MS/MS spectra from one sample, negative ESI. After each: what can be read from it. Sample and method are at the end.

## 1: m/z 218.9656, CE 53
strong (>30%): 68.9959 [CF3- (C2H2ClF3O2 lost)]
medium (5-30%): 195.0851 91.9926 73.8738 61.9882
Result: Ion formula probably C3H2ClF6O2-. A better scan would help confirm this. Confidence 0.83. RT = 30.1 min

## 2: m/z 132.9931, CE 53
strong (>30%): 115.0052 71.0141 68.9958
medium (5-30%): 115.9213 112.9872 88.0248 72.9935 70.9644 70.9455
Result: Fragments with one fitting formula: 71.0141 C3H3O2-. No formula scored well. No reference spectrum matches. The spectrum may be mixed. RT = 30.3 min

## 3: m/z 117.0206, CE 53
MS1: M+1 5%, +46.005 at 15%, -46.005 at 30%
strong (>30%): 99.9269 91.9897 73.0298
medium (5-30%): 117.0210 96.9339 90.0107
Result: Mass differences fit HCN to 90.0107, CO2 to 73.0298. Fragments with one fitting formula: 73.0298 C3H5O2-. No formula scored well. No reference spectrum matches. RT = 30.1 min

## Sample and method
Acquired on: Thermo Q Exactive Orbitrap
Run details: run type: pooled QC; treatment group: Quality Control; sample source: Quality Control; chromatography: HILIC; Merck SeQuant ZIC-HILIC (150 x 2.1 mm, 5 µm); material: Duodenum
Title: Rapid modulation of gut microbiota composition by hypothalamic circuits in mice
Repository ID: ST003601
